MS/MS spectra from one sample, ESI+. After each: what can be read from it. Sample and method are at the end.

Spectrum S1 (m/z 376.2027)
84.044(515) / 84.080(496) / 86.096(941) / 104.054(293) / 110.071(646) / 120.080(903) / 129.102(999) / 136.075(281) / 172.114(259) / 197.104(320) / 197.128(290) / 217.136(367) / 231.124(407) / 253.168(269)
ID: Fragments with one fitting formula: 86.096 C5H12N+, 84.080 C5H10N+, 84.044 C4H6NO+. Possible markers: 86.096 (leucine or isoleucine immonium), 84.080 (lysine or pipecolate immonium), 84.044 (glutamate or glutamine fragment). Elutes at 3.2 min.

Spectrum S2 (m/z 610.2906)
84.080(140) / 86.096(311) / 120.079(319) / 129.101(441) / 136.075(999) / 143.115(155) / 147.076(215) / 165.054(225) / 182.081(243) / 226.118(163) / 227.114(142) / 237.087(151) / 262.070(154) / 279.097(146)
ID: Tentatively CC(C)C(NC(=O)C1CCCN1)C(=O)NC(CCC(=O)O)C(=O)N1CCCC1C(=O)NC(Cc1ccccc1)C(=O)O or a related isomer (C29H41N5O8, [M+Na]+). Likely class: Polypeptides. This ion alone may not settle the call. Elutes at 3.3 min.
Assigned peaks: 84.080 C5H10N+; 86.096 C5H12N+; 136.075 C8H10NO+; 147.076 C5H11N2O3+; 165.054 C9H9O3+; 182.081 C9H12NO3+; 226.118 C10H16N3O3+

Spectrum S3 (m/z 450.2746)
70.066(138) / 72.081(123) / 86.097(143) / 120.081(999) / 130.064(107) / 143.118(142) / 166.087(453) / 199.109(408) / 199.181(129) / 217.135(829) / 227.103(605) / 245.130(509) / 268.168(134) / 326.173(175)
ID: Fragments with one fitting formula: 130.064 C9H8N+, 86.097 C5H12N+, 72.081 C4H10N+, 70.066 C4H8N+. Elutes at 4.1 min.

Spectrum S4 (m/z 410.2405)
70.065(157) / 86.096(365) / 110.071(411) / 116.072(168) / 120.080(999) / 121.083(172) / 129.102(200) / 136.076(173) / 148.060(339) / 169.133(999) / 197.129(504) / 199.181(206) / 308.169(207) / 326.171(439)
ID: Fragments with one fitting formula: 86.096 C5H12N+, 70.065 C4H8N+. Possible markers: 86.096 (leucine or isoleucine immonium), 70.065 (proline immonium). Elutes at 3.2 min.

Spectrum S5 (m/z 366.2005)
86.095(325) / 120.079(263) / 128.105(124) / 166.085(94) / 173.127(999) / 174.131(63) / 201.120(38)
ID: Tentatively Ser-Leu-Phe, CC(C)CC(NC(=O)C(N)CO)C(=O)NC(Cc1ccccc1)C(=O)O or a related isomer (C18H27N3O5, [M+H]+). Likely class: Polypeptides. Elutes at 3.3 min.
Chance of each structure for C18H27N3O5 [M+H]+: 0.23 Ser-Ile-Phe, CCC(C)C(NC(=O)C(N)CO)C(=O)NC(Cc1ccccc1)C(=O)O; 0.13 Ser-Leu-Phe, CC(C)CC(NC(=O)C(N)CO)C(=O)NC(Cc1ccccc1)C(=O)O; 0.64 something else
Assigned peaks: 86.095 C5H12N+; 166.085 C9H12NO2+; 173.127 C8H17N2O2+ (C10H11NO3 lost)

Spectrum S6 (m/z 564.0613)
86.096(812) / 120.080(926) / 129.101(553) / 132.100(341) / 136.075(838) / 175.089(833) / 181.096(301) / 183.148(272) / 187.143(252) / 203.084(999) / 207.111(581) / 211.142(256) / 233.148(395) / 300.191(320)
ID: Fragments with one fitting formula: 86.096 C5H12N+. Possible markers: 86.096 (leucine or isoleucine immonium). Elutes at 3.3 min.

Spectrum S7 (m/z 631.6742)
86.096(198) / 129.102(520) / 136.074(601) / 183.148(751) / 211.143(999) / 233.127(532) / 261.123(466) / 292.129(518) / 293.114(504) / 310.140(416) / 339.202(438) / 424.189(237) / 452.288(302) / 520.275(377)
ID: Fragments with one fitting formula: 86.096 C5H12N+. Possible markers: 86.096 (leucine or isoleucine immonium). Elutes at 3.2 min.

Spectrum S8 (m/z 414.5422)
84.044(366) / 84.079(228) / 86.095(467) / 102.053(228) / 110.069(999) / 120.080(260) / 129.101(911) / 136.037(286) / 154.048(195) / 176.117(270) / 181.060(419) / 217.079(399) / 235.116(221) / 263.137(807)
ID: Fragments with one fitting formula: 86.095 C5H12N+. Possible markers: 86.095 (leucine or isoleucine immonium). Elutes at 3.3 min.

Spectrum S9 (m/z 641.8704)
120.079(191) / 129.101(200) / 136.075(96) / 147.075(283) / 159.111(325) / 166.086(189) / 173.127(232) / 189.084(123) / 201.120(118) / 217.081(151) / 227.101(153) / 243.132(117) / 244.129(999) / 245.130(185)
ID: Unassigned. Elutes at 3.3 min.

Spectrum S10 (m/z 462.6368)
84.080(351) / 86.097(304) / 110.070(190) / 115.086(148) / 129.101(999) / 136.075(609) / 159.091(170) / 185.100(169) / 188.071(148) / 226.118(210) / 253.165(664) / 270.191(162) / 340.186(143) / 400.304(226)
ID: Fragments with one fitting formula: 159.091 C10H11N2+, 115.086 C5H11N2O+, 86.097 C5H12N+, 84.080 C5H10N+. Possible markers: 159.091 (tryptophan immonium), 86.097 (leucine or isoleucine immonium), 84.080 (lysine or pipecolate immonium). Elutes at 3.3 min.

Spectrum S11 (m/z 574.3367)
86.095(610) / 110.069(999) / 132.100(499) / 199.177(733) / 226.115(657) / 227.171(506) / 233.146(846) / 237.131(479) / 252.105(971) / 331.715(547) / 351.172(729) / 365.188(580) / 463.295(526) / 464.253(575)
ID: No confident match or formula. Elutes at 3.6 min.

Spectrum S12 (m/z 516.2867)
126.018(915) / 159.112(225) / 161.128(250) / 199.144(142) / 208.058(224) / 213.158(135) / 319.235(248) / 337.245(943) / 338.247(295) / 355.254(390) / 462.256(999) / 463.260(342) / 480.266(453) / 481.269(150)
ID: Fragments with one fitting formula: 126.018 C5H4NO3+. Elutes at 4.0 min.

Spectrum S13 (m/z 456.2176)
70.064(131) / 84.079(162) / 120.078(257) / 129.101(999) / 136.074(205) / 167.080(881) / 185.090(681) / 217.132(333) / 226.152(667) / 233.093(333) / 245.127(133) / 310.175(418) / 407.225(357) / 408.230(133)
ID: Fragments with one fitting formula: 70.064 C4H8N+. Elutes at 3.4 min.

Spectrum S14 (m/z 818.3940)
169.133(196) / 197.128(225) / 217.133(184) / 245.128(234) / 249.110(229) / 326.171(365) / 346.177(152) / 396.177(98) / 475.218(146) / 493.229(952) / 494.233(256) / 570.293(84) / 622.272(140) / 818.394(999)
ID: Ion C38H56N7O13+, likely [M+H]+ of C38H55N7O13; structure open. Elutes at 3.2 min.
Chance of each structure for C38H55N7O13 [M+H]+: 0.19 CC(C)C(NC(=O)C1CCCN1)C(=O)NC(CCC(=O)O)C(=O)N1CCCC1C(=O)NC(Cc1ccccc1)C(=O)NC(C(=O)NC(CCC(=O)O)C(=O)O)C(C)O (in silico); 0.81 something else
Assigned peaks: 169.133 C9H17N2O+; 197.128 C10H17N2O2+; 217.133 C13H17N2O+; 245.128 C14H17N2O2+; 249.110 C10H13N6O2+; 818.394 C38H56N7O13+ precursor

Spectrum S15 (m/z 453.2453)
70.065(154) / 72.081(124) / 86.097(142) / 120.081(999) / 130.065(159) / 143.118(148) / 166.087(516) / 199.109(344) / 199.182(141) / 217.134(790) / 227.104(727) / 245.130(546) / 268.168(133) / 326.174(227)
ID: Fragments with one fitting formula: 130.065 C9H8N+, 86.097 C5H12N+, 72.081 C4H10N+, 70.065 C4H8N+. Possible markers: 130.065 (indole methylene), 70.065 (proline immonium). Elutes at 4.1 min.

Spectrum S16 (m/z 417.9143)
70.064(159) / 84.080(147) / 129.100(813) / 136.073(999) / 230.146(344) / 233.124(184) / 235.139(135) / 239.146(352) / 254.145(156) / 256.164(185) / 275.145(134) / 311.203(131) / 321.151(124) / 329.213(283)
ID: Fragments with one fitting formula: 84.080 C5H10N+, 70.064 C4H8N+. Possible markers: 70.064 (proline immonium). Elutes at 3.6 min.

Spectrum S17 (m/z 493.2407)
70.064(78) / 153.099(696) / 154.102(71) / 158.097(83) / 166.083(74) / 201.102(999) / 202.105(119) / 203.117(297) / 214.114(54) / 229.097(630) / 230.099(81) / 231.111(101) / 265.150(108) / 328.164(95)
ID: Fragments with one fitting formula: 158.097 C11H12N+. Elutes at 3.5 min.

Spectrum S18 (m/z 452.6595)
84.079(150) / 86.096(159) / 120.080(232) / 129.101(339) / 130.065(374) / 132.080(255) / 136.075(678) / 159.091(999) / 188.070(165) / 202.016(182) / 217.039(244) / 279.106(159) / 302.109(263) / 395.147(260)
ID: Fragments with one fitting formula: 159.091 C10H11N2+, 130.065 C9H8N+, 86.096 C5H12N+. Possible markers: 159.091 (tryptophan immonium), 130.065 (indole methylene), 86.096 (leucine or isoleucine immonium). Elutes at 3.3 min.

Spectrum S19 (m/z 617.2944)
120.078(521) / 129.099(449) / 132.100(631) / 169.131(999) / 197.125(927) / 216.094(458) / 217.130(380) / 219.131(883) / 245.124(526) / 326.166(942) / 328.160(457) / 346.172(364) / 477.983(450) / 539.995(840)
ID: Not annotated. Elutes at 3.5 min.

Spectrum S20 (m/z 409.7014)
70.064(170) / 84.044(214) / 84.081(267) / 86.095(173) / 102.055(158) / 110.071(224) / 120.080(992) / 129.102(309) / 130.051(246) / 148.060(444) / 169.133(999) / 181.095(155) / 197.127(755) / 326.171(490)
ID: Fragments with one fitting formula: 102.055 C4H8NO2+, 86.095 C5H12N+, 84.081 C5H10N+, 84.044 C4H6NO+, 70.064 C4H8N+. Possible markers: 86.095 (leucine or isoleucine immonium), 84.081 (lysine or pipecolate immonium), 84.044 (glutamate or glutamine fragment). Elutes at 3.2 min.

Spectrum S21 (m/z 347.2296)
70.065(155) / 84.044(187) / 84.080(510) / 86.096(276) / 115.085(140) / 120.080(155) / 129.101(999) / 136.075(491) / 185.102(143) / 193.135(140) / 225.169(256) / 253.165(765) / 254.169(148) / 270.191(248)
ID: Fragments with one fitting formula: 86.096 C5H12N+, 84.080 C5H10N+, 84.044 C4H6NO+, 70.065 C4H8N+. Possible markers: 86.096 (leucine or isoleucine immonium), 84.080 (lysine or pipecolate immonium), 84.044 (glutamate or glutamine fragment). Elutes at 3.3 min.

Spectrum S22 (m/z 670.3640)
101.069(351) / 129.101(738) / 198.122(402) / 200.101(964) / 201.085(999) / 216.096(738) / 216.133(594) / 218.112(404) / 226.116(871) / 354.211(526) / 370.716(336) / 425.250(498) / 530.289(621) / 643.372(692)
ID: No confident match or formula. Elutes at 3.4 min.

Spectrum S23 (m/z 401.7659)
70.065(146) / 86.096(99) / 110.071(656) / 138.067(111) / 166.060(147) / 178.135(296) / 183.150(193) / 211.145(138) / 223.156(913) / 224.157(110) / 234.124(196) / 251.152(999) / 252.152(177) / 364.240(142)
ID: Fragments with one fitting formula: 86.096 C5H12N+, 70.065 C4H8N+. Elutes at 4.1 min.

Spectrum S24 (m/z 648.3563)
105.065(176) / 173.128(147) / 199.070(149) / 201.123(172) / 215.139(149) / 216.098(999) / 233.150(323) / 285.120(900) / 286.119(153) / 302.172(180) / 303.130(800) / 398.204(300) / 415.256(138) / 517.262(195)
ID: Ion C27H50N7O11+, likely [M+H]+ of C27H49N7O11; structure open. Elutes at 3.2 min.
Assigned peaks: 173.128 C8H17N2O2+; 201.123 C9H17N2O3+; 215.139 C10H19N2O3+; 286.119 C15H16N3O3+

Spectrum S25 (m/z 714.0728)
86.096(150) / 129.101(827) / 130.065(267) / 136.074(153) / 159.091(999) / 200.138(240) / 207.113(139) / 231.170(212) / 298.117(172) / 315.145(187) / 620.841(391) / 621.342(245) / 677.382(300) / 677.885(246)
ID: Fragments with one fitting formula: 130.065 C9H8N+, 86.096 C5H12N+. Possible markers: 130.065 (indole methylene). Elutes at 4.1 min.

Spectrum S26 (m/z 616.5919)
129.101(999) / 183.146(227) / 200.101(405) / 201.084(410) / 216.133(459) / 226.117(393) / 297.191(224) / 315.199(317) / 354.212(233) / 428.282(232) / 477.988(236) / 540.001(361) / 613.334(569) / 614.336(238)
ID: Not annotated. Elutes at 3.4 min.

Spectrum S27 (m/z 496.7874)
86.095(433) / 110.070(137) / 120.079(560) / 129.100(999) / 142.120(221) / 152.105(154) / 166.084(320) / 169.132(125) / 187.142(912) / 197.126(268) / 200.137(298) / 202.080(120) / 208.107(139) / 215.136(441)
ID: No annotation. Elutes at 3.4 min.

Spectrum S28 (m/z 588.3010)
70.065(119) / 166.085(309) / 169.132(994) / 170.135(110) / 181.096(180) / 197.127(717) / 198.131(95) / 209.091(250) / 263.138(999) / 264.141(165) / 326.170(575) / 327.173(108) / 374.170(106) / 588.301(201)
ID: Likely CC(C)C(NC(=O)C1CCCN1)C(=O)NC(CCC(=O)O)C(=O)N1CCCC1C(=O)NC(Cc1ccccc1)C(=O)O or a close isomer (C29H41N5O8, [M+H]+). Likely class: Polypeptides. This scan alone may not settle the call. Elutes at 3.3 min.
Chance of each structure for C29H41N5O8 [M+H]+: 0.73 CC(C)C(NC(=O)C1CCCN1)C(=O)NC(CCC(=O)O)C(=O)N1CCCC1C(=O)NC(Cc1ccccc1)C(=O)O; 0.27 something else
Assigned peaks: 70.065 C4H8N+; 166.085 C9H12NO2+; 169.132 C9H17N2O+; 197.127 C10H17N2O2+; 209.091 C10H13N2O3+; 263.138 C14H19N2O3+; 326.170 C15H24N3O5+; 374.170 C19H24N3O5+; 588.301 C29H42N5O8+ precursor

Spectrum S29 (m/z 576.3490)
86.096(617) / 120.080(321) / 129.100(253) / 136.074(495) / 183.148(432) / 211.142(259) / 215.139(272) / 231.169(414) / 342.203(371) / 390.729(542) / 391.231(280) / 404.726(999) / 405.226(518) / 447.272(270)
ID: Fragments with one fitting formula: 86.096 C5H12N+. Possible markers: 86.096 (leucine or isoleucine immonium). Elutes at 4.1 min.

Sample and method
Sample origin: Mus musculus
MS platform: impact
Method: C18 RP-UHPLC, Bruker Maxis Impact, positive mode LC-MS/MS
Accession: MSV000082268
